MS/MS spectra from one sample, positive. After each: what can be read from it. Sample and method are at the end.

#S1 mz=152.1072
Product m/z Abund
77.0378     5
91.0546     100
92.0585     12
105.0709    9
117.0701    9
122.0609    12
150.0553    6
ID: Likely formula C9H13NO ([M+H]+, ion C9H14NO+). Class: Benzene and substituted derivatives. A better scan would help confirm this. Confidence 0.91. Observed at 47 s.
Annotated peaks: 77.0378 C6H5+ (loss of C3H9NO); 91.0546 C7H7+ (loss of C2H7NO); 117.0701 C9H9+ (loss of H2O + NH3); 122.0609 C7H8NO+ (loss of C2H6)
Candidates for C9H13NO [M+H]+, with the chance of each: Cathine, CC(N)C(O)c1ccccc1 (22%); other (78%)

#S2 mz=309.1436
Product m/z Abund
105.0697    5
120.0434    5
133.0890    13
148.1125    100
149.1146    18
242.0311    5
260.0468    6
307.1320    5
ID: Likely formula C15H20N2O5 ([M+H]+, ion C15H21N2O5+). Confidence 0.72. Observed at 48 s.
Annotated peaks: 105.0697 C8H9+; 120.0434 C7H6NO+; 133.0890 C9H11N+•; 148.1125 C10H14N+
Candidates for C15H20N2O5 [M+H]+, with the chance of each: CN(C)C(Cc1ccccc1)C(=O)NC(CC(=O)O)C(=O)O (in silico) (15%); Iprofenin, CC(C)c1ccc(NC(=O)CN(CC(=O)O)CC(=O)O)cc1 (4%); other (81%)

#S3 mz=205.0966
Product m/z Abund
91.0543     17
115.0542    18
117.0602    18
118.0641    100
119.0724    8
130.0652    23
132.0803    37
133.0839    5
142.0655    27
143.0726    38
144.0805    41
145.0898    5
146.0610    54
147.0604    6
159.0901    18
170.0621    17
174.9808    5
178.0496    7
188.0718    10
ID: Likely formula C11H12N2O2 ([M+H]+, ion C11H13N2O2+). A better scan would help confirm this. Confidence 0.79. Observed at 62 s.
Annotated peaks: 91.0543 C7H7+; 115.0542 C9H7+ (loss of C2H6N2O2); 130.0652 C9H8N+ (loss of C2H5NO2); 132.0803 C9H10N+ (loss of C2H3NO2); 142.0655 C10H8N+ (loss of CH5NO2); 143.0726 C10H9N+•; 144.0805 C10H10N+ (loss of CH3NO2); 146.0610 C9H8NO+ (loss of C2H5NO)
Candidates for C11H12N2O2 [M+H]+, with the chance of each: Tryptophan, NC(Cc1c[nH]c2ccccc12)C(=O)O (13%); other (87%)

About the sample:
Sample origin: Ceratotherium simum simum
Acquired on: maXis
Preparation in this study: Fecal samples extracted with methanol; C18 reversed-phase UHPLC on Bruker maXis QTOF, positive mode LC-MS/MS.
Material: feces
Extract: methanol
Method: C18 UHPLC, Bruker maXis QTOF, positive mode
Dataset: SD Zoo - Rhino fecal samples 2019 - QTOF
Tags: rhino, transition, fecal metabolome
